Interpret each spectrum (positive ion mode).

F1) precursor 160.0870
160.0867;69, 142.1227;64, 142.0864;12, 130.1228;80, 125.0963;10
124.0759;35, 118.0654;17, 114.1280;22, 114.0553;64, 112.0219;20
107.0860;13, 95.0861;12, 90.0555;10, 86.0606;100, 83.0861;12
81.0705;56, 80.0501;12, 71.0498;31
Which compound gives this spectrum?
Low-mass fragments fit 125.0963 C8H13O+, 118.0654 C8H8N+, 107.0860 C8H11+, 95.0861 C7H11+, 83.0861 C6H11+, 81.0705 C6H9+, 80.0501 C5H6N+. RT = 313 s

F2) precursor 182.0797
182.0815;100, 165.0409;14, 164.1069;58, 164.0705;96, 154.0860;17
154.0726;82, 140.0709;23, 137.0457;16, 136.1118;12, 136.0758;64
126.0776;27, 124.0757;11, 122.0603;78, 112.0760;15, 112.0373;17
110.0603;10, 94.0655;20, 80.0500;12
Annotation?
Losses from the precursor: H2O to 164.0705, CO to 154.0860. Low-mass fragments fit 140.0709 C7H10NO2+, 137.0457 C5H5N4O+, 136.0758 C8H10NO+, 124.0757 C7H10NO+, 122.0603 C7H8NO+, 112.0760 C6H10NO+, 110.0603 C6H8NO+, 94.0655 C6H8N+, 80.0500 C5H6N+. Possible markers: 136.0758 (tyrosine immonium). RT = 326 s

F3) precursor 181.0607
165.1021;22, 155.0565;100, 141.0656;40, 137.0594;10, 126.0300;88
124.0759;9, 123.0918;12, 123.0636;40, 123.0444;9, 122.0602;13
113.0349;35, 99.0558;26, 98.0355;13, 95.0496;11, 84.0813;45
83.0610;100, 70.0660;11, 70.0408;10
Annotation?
Ion formula probably C8H9N2O3+. RT = 306 s

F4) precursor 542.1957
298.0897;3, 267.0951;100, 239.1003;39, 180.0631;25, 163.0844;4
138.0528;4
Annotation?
Formula candidates: C27H32N3O7S+ (score 0.12, explains 81%). RT = 308 s

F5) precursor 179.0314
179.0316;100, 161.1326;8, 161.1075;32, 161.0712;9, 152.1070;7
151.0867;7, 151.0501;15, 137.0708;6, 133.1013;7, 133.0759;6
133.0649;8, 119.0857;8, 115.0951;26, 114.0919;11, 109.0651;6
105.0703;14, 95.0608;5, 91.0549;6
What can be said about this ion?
Ion formula C7H8NaO4+; adduct and structure open. Another ion of the same compound would help confirm this. RT = 321 s

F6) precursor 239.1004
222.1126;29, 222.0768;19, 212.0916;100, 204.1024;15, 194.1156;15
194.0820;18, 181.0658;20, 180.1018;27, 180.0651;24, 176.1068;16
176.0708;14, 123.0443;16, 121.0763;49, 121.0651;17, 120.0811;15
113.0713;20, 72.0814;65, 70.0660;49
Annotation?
Likely formula C9H16N2O4 ([M+Na]+, ion C9H16N2NaO4+). Another ion of the same compound would help confirm this. RT = 320 s.
Assigned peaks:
- 180.0651 C9H10NO3+
- 123.0443 C7H7O2+
- 121.0763 C7H9N2+
- 121.0651 C8H9O+
- 120.0811 C8H10N+
- 113.0713 C5H9N2O+
- 72.0814 C4H10N+
- 70.0660 C4H8N+

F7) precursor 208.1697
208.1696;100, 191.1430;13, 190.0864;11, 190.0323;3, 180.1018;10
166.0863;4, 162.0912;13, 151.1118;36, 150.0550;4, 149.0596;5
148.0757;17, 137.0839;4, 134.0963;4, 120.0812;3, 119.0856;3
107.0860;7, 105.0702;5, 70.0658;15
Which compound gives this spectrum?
Likely formula C13H21NO ([M+H]+, ion C13H22NO+). RT = 308 s.
Assigned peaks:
- 208.1696 C13H22NO+ precursor
- 191.1430 C13H19O+
- 151.1118 C10H15O+
- 134.0963 C9H12N+
- 120.0812 C8H10N+
- 119.0856 C9H11+
- 107.0860 C8H11+
- 105.0702 C8H9+
- 70.0658 C4H8N+

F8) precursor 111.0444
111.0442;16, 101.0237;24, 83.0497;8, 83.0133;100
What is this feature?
Ion formula probably C6H7O2+. RT = 318 s.
Assigned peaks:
- 111.0442 C6H7O2+ precursor
- 83.0497 C5H7O+
- 83.0133 C4H3O2+

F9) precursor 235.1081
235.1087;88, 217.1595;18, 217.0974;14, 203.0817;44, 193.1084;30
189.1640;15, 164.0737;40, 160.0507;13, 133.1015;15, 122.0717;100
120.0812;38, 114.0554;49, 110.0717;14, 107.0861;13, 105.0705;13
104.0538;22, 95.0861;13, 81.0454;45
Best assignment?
Losses from the precursor: H2O to 217.0974, CH4O to 203.0817. Low-mass fragments fit 133.1015 C10H13+, 120.0812 C8H10N+, 114.0554 C5H8NO2+, 110.0717 C5H8N3+, 107.0861 C8H11+, 105.0705 C8H9+, 95.0861 C7H11+, 81.0454 C4H5N2+. Possible markers: 120.0812 (phenylalanine immonium). RT = 309 s

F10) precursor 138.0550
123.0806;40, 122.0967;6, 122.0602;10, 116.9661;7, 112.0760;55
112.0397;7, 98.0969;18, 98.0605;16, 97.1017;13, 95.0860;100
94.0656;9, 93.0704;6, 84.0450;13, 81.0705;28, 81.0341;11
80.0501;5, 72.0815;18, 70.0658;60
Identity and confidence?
Ion formula C7H8NO2+; adduct and structure open. Some main peaks are unassigned, so the spectrum may be mixed. RT = 309 s

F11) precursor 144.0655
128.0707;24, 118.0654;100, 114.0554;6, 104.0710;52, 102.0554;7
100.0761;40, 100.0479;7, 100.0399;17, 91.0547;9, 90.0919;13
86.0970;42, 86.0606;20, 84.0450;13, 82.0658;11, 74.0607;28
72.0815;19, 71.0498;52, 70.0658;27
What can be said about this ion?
Ion formula C6H10NO3+; adduct and structure open. May be an in-source fragment. RT = 312 s.
Assigned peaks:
- 114.0554 C5H8NO2+
- 102.0554 C4H8NO2+
- 100.0761 C5H10NO+
- 100.0399 C4H6NO2+
- 86.0606 C4H8NO+
- 84.0450 C4H6NO+
- 82.0658 C5H8N+
- 74.0607 C3H8NO+
- 72.0815 C4H10N+
- 71.0498 C4H7O+
- 70.0658 C4H8N+

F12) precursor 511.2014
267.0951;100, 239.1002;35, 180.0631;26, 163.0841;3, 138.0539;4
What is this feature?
Ion formula probably C20H32N4NaO10+. RT = 306 s.
Assigned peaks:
- 267.0951 C10H16N2NaO5+
- 239.1002 C9H16N2NaO4+
- 180.0631 C7H11NNaO3+

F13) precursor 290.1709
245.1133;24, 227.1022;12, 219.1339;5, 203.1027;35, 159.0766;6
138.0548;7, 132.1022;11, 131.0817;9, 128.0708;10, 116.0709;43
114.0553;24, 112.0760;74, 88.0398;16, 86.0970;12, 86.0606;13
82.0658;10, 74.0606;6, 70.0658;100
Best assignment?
Ion formula probably C12H24N3O5+. RT = 314 s.
Assigned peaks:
- 245.1133 C10H17N2O5+
- 227.1022 C10H15N2O4+
- 219.1339 C9H19N2O4+
- 203.1027 C8H15N2O4+
- 159.0766 C6H11N2O3+
- 138.0548 C7H8NO2+
- 132.1022 C6H14NO2+
- 131.0817 C5H11N2O2+
- 128.0708 C6H10NO2+
- 116.0709 C5H10NO2+
- 114.0553 C5H8NO2+
- 112.0760 C6H10NO+
- 88.0398 C3H6NO2+
- 86.0970 C5H12N+
- 86.0606 C4H8NO+
- 82.0658 C5H8N+
- 74.0606 C3H8NO+
- 70.0658 C4H8N+

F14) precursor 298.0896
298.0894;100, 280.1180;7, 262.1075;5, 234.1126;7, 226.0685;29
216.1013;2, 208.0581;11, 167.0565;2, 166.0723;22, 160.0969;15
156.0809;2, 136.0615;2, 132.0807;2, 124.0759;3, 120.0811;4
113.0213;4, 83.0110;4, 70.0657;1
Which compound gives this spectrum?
Likely formula C11H17NO7 ([M+Na]+, ion C11H17NNaO7+). RT = 312 s.
Structure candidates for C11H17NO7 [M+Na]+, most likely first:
- 0.29 CC(O)=NC1C2OCC(O2)C(O)C1OC(C)C(=O)O
- 0.07 CC(=O)NC1C2COC(O2)C(O)C1OC(C)C(=O)O
- 0.04 C=CC(=O)N(C(C)=O)C1C(O)OC(CO)C(O)C1O
- 0.60 other
Assigned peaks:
- 298.0894 C11H17NNaO7+ precursor
- 226.0685 C8H13NNaO5+
- 208.0581 C8H11NNaO4+
- 160.0969 C7H14NO3+
- 156.0809 C11H10N+
- 136.0615 C4H10NO4+
- 132.0807 C9H10N+
- 124.0759 C7H10NO+
- 120.0811 C8H10N+
- 113.0213 C3H6NaO3+
- 83.0110 C2H4NaO2+
- 70.0657 C4H8N+

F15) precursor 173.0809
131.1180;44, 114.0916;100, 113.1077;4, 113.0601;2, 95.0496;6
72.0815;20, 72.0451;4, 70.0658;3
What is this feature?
Ion formula probably C8H13O4+. Another ion of the same compound would help confirm this. Some main peaks are unassigned, so the spectrum may be mixed. RT = 323 s

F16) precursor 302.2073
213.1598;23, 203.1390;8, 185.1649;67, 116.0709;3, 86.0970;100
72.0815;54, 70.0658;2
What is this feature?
[M+H]+ of C14H27N3O4; a weak lead is Ile-Val-Ala, CCC(C)C(N)C(=O)NC(C(=O)NC(C)C(=O)O)C(C)C or something close to it. Class: Polypeptides. RT = 315 s.
Structure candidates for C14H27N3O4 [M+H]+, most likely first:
- 0.14 Ile-Val-Ala, CCC(C)C(N)C(=O)NC(C(=O)NC(C)C(=O)O)C(C)C
- 0.04 Val-Ile-Ala, CCC(C)C(NC(=O)C(N)C(C)C)C(=O)NC(C)C(=O)O
- 0.03 Leu-Val-Ala, CC(C)CC(N)C(=O)NC(C(=O)NC(C)C(=O)O)C(C)C
- 0.79 other
Assigned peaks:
- 213.1598 C11H21N2O2+
- 203.1390 C9H19N2O3+
- 185.1649 C10H21N2O+
- 86.0970 C5H12N+
- 72.0815 C4H10N+

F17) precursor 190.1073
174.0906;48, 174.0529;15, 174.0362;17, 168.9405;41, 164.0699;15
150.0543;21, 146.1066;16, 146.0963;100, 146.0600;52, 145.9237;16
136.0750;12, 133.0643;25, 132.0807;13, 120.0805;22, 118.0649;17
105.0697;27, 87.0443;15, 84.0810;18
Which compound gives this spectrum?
Ion formula C8H16NO4+; adduct and structure open. This scan alone may not settle the call. Some main peaks are unassigned, so the spectrum may be mixed. RT = 317 s

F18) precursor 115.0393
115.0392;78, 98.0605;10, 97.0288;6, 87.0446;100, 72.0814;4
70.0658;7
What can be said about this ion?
Ion formula probably C5H7O3+. RT = 317 s.
Assigned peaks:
- 115.0392 C5H7O3+ precursor
- 97.0288 C5H5O2+
- 87.0446 C4H7O2+

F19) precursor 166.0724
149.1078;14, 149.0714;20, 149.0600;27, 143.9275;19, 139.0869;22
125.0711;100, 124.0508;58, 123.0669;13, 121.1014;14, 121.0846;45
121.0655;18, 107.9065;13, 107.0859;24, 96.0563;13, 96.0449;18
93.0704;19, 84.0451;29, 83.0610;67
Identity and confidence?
Ion formula probably C6H8N5O+. This scan alone may not settle the call. Some main peaks are unassigned, so the spectrum may be mixed. RT = 327 s

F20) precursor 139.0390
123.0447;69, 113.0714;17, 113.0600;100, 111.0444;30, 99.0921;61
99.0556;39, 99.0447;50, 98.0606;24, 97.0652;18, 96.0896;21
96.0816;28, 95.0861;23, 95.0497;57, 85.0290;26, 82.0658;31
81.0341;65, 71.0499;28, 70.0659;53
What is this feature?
Losses from the precursor: CO to 111.0444, CO2 to 95.0497. Low-mass fragments fit 123.0447 C7H7O2+, 111.0444 C6H7O2+, 99.0447 C5H7O2+, 95.0497 C6H7O+, 85.0290 C4H5O2+, 81.0341 C5H5O+. RT = 325 s

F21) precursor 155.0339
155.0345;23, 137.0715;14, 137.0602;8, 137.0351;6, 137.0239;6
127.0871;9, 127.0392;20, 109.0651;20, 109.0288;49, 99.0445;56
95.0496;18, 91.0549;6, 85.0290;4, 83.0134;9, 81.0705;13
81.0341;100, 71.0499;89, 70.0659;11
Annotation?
Losses from the precursor: CO to 127.0392, CH2O2 to 109.0288, C2H2O3 to 81.0341. Low-mass fragments fit 127.0392 C6H7O3+, 109.0288 C6H5O2+, 99.0445 C5H7O2+, 95.0496 C6H7O+, 83.0134 C4H3O2+, 81.0341 C5H5O+, 71.0499 C4H7O+. RT = 307 s

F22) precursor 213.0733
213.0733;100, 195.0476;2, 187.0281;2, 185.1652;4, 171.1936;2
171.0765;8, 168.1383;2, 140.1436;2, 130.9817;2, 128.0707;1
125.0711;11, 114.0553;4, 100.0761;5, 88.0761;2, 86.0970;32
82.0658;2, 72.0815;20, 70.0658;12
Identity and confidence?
Low-mass fragments fit 171.0765 C7H11N2O3+. RT = 328 s

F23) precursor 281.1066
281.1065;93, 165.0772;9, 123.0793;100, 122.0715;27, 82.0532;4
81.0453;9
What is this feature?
[M+H]+ of C12H16N4O2S; best candidate, uncertain: Cc1ncc(Cn2c(C)c(CCO)sc2=O)c(N)n1. RT = 326 s.
Structure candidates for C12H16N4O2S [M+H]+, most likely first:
- 0.66 Cc1ncc(Cn2c(C)c(CCO)sc2=O)c(N)n1
- 0.34 other
Assigned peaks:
- 281.1065 C12H17N4O2S+ precursor
- 165.0772 C7H9N4O+
- 123.0793 C6H9N3+•
- 122.0715 C6H8N3+
- 81.0453 C4H5N2+

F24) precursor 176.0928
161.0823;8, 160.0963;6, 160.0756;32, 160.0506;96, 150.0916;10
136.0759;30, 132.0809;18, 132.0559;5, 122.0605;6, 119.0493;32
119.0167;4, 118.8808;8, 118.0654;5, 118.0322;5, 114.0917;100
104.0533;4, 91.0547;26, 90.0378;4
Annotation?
Low-mass fragments fit 161.0823 C8H9N4+, 136.0759 C8H10NO+, 132.0809 C9H10N+, 132.0559 C7H6N3+, 118.0654 C8H8N+, 114.0917 C6H12NO+. Possible markers: 136.0759 (tyrosine immonium). RT = 313 s

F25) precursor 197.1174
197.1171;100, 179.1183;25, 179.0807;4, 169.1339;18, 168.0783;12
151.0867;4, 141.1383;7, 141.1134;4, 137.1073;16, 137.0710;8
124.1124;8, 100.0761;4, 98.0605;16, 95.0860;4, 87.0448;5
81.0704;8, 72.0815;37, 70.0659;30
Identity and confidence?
Low-mass fragments fit 151.0867 C8H11N2O+, 137.1073 C8H13N2+, 137.0710 C7H9N2O+, 124.1124 C8H14N+, 95.0860 C7H11+, 87.0448 C4H7O2+, 81.0704 C6H9+. RT = 322 s

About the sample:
Source: Streptomyces scabies
Acquired on: Q Exactive
Study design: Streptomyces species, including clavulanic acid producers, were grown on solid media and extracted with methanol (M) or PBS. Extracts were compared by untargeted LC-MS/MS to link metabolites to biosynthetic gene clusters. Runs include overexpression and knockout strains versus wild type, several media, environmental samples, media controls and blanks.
Sample: extract: methanol; medium: MYM; genotype: knockout
Dataset: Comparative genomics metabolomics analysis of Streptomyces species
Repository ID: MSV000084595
